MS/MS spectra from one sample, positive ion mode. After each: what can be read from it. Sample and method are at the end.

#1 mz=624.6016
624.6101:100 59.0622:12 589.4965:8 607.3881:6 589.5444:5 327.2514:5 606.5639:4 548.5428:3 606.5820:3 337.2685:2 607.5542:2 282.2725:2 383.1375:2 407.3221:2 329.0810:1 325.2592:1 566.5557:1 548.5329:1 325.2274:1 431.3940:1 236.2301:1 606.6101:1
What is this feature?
Likely inorganic or metal-containing ion. This scan alone may not settle the call. Estimated probability 0.76. Retention 448 s.

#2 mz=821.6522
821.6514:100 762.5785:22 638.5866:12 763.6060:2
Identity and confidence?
Likely the lipid SM 41:2;O2 (C46H91N2O6P, [M+Na]+). Estimated probability 0.89. Retention 448 s.
Annotated peaks: 821.6514 C46H91N2NaO6P+ precursor | 762.5785 C43H82NNaO6P+ (loss of C3H9N)

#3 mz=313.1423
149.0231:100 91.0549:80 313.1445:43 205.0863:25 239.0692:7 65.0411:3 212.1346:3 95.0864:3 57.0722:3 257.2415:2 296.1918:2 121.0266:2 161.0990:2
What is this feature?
Likely Benzyl butyl phthalate, CCCCOC(=O)c1ccccc1C(=O)OCc1ccccc1 or a close isomer (C19H20O4, [M+H]+). Class: Benzene and substituted derivatives. Estimated probability 0.81. Retention 449 s.
Annotated peaks: 313.1445 C19H21O4+ precursor | 239.0692 C15H11O3+ (loss of C4H10O) | 205.0863 C12H13O3+ (loss of C7H8O) | 149.0231 C8H5O3+ (loss of C11H16O) | 91.0549 C7H7+
Structure candidates for C19H20O4 [M+H]+, most likely first: Benzyl butyl phthalate, CCCCOC(=O)c1ccccc1C(=O)OCc1ccccc1 0.45 | other 0.55

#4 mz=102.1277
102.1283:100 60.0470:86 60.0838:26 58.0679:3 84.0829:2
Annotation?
Tentative composition C6H16N+. Retention 452 s.

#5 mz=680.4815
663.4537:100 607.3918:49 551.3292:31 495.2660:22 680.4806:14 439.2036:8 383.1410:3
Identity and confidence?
[M+NH4]+ of C42H63O4P, probably Tris(2,4-di-tert-butylphenyl)phosphate, CC(C)(C)c1ccc(OP(=O)(Oc2ccc(C(C)(C)C)cc2C(C)(C)C)Oc2ccc(C(C)(C)C)cc2C(C)(C)C)c(C(C)(C)C)c1. Class: Organic phosphoric acids and derivatives. Estimated probability 0.73. Retention 453 s.
Annotated peaks: 680.4806 C42H67NO4P+ precursor | 663.4537 C42H64O4P+ (loss of NH3) | 607.3918 C38H56O4P+ (loss of C4H11N) | 551.3292 C34H48O4P+ (loss of C8H19N) | 495.2660 C30H40O4P+ (loss of C12H27N) | 439.2036 C26H32O4P+
Structure candidates for C42H63O4P [M+NH4]+, most likely first: Tris(2,4-di-tert-butylphenyl)phosphate, CC(C)(C)c1ccc(OP(=O)(Oc2ccc(C(C)(C)C)cc2C(C)(C)C)Oc2ccc(C(C)(C)C)cc2C(C)(C)C)c(C(C)(C)C)c1 0.73 | tris(3,5-ditert-butylphenyl) phosphate, CC(C)(C)c1cc(OP(=O)(Oc2cc(C(C)(C)C)cc(C(C)(C)C)c2)Oc2cc(C(C)(C)C)cc(C(C)(C)C)c2)cc(C(C)(C)C)c1 0.04 | other 0.23

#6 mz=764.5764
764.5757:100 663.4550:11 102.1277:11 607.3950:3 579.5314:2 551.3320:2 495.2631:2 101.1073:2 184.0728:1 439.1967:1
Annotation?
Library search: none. Formula: undetermined. Fragments with one fitting formula: 102.1277 C6H16N+, 101.1073 C5H13N2+. Retention 455 s.

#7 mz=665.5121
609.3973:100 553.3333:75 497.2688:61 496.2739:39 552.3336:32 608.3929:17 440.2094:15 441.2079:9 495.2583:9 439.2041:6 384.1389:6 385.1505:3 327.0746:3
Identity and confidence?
The ion is C41H70NaO5+. This ion alone may not settle the call. Retention 457 s.

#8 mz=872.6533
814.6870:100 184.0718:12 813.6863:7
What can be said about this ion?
Tentative composition C50H92NNaO7P+. Some main peaks are unassigned, so the spectrum may be mixed. Retention 458 s.

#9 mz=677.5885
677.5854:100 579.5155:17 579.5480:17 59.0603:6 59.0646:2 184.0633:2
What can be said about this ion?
Likely inorganic or metal-containing ion. Estimated probability 0.80. Retention 460 s.

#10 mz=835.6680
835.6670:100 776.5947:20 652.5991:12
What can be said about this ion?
[M+Na]+ of SM 42:2;O2, C47H93N2O6P. Estimated probability 0.99. Retention 461 s.
Annotated peaks: 835.6670 C47H93N2NaO6P+ precursor | 776.5947 C44H84NNaO6P+ (loss of C3H9N)

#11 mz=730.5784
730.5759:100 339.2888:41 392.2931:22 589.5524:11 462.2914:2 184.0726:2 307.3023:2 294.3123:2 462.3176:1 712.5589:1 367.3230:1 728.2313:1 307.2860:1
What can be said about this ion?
Tentatively the lipid PE O-36:2 (C41H80NO7P, [M+H]+). Estimated probability 0.55. Retention 462 s.
Annotated peaks: 730.5759 C41H81NO7P+ precursor | 589.5524 C39H73O3+ (loss of C2H8NO4P) | 339.2888 C21H39O3+ | 184.0726 C5H15NO4P+

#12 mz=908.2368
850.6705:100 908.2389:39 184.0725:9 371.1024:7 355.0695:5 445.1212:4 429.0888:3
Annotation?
Likely siloxane background ion. This scan alone may not settle the call. Estimated probability 0.93. Retention 469 s.

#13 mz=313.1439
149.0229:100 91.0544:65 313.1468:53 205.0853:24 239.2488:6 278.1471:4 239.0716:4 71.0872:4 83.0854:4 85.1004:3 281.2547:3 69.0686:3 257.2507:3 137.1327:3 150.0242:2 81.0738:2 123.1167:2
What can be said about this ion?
Likely Benzyl butyl phthalate, CCCCOC(=O)c1ccccc1C(=O)OCc1ccccc1 or a close isomer (C19H20O4, [M+H]+). Class: Benzene and substituted derivatives. Estimated probability 0.80. Retention 472 s.
Annotated peaks: 205.0853 C12H13O3+ (loss of C7H8O) | 149.0229 C8H5O3+ (loss of C11H16O) | 91.0544 C7H7+
Structure candidates for C19H20O4 [M+H]+, most likely first: Benzyl butyl phthalate, CCCCOC(=O)c1ccccc1C(=O)OCc1ccccc1 0.44 | other 0.56

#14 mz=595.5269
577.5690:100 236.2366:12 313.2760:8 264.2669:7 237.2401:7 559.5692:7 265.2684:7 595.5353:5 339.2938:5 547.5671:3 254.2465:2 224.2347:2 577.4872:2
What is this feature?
Tentative composition C37H71O5+. Some main peaks are unassigned, so the spectrum may be mixed. Retention 478 s.

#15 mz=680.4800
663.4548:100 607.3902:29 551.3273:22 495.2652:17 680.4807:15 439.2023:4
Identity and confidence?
[M+NH4]+ of C42H63O4P, probably Tris(2,4-di-tert-butylphenyl)phosphate, CC(C)(C)c1ccc(OP(=O)(Oc2ccc(C(C)(C)C)cc2C(C)(C)C)Oc2ccc(C(C)(C)C)cc2C(C)(C)C)c(C(C)(C)C)c1. Class: Organic phosphoric acids and derivatives. Estimated probability 0.73. Retention 478 s.
Annotated peaks: 680.4807 C42H67NO4P+ precursor | 663.4548 C42H64O4P+ (loss of NH3) | 607.3902 C38H56O4P+ (loss of C4H11N) | 551.3273 C34H48O4P+ (loss of C8H19N) | 495.2652 C30H40O4P+ (loss of C12H27N) | 439.2023 C26H32O4P+
Structure candidates for C42H63O4P [M+NH4]+, most likely first: Tris(2,4-di-tert-butylphenyl)phosphate, CC(C)(C)c1ccc(OP(=O)(Oc2ccc(C(C)(C)C)cc2C(C)(C)C)Oc2ccc(C(C)(C)C)cc2C(C)(C)C)c(C(C)(C)C)c1 0.73 | tris(3,5-ditert-butylphenyl) phosphate, CC(C)(C)c1cc(OP(=O)(Oc2cc(C(C)(C)C)cc(C(C)(C)C)c2)Oc2cc(C(C)(C)C)cc(C(C)(C)C)c2)cc(C(C)(C)C)c1 0.04 | other 0.23

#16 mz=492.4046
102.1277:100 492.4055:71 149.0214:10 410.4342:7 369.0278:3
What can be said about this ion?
Tentative composition C30H54NO4+. This scan alone may not settle the call. Estimated probability 0.71. Retention 482 s.
Annotated peaks: 492.4055 C30H54NO4+ precursor | 102.1277 C6H16N+

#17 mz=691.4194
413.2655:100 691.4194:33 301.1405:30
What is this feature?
Tentative composition C40H60NaO8+. Estimated probability 0.84. Retention 487 s.
Annotated peaks: 691.4194 C40H60NaO8+ precursor | 301.1405 C16H22NaO4+

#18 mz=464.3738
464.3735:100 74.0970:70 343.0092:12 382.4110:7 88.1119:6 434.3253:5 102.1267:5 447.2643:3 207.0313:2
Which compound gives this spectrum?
Tentative composition C28H50NO4+. Class: Steroids and steroid derivatives. Estimated probability 0.76. Retention 487 s.
Annotated peaks: 464.3735 C28H50NO4+ precursor | 434.3253 C26H44NO4+ (loss of C2H6) | 102.1267 C6H16N+ | 88.1119 C5H14N+ | 74.0970 C4H12N+

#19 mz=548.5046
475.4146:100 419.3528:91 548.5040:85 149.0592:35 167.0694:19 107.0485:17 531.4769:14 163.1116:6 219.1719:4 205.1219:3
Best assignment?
Likely Irganox 1076, CCCCCCCCCCCCCCCCCCOC(=O)CCc1cc(C(C)(C)C)c(O)c(C(C)(C)C)c1 or a close isomer (C35H62O3, [M+NH4]+). Class: Fatty Acyls. Estimated probability 0.77. Retention 488 s.
Annotated peaks: 548.5040 C35H66NO3+ precursor | 531.4769 C35H63O3+ (loss of NH3) | 475.4146 C31H55O3+ (loss of C4H11N) | 419.3528 C27H47O3+ (loss of C8H19N) | 167.0694 C9H11O3+ | 163.1116 C11H15O+ | 149.0592 C9H9O2+ | 107.0485 C7H7O+
Structure candidates for C35H62O3 [M+NH4]+, most likely first: Irganox 1076, CCCCCCCCCCCCCCCCCCOC(=O)CCc1cc(C(C)(C)C)c(O)c(C(C)(C)C)c1 0.77 | octadecyl 3-(2,3-ditert-butyl-4-hydroxyphenyl)propanoate, CCCCCCCCCCCCCCCCCCOC(=O)CCc1ccc(O)c(C(C)(C)C)c1C(C)(C)C 0.03 | other 0.20

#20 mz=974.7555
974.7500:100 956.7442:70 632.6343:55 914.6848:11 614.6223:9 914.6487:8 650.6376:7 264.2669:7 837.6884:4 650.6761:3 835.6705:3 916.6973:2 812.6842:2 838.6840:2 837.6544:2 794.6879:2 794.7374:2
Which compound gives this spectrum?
The ion is C54H104NO13+. Retention 489 s.

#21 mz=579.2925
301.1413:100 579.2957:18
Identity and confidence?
Tentative composition C32H44NaO8+. This scan alone may not settle the call. Estimated probability 0.79. Retention 503 s.

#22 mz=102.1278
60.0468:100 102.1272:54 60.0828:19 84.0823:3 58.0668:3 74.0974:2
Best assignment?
Tentative composition C6H16N+. Some main peaks are unassigned, so the spectrum may be mixed. Retention 505 s.

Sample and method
Study design: Plasma from patients in an intensive weight management clinic was profiled by untargeted metabolomics. Patients differed in glycemic status (normoglycemic, pre-diabetic, diabetic) and in the presence of neuropathy. The design supports comparing these groups.
Sample metadata: run type: pooled QC; method: reversed-phase LC-MS QTOF positive mode
Study: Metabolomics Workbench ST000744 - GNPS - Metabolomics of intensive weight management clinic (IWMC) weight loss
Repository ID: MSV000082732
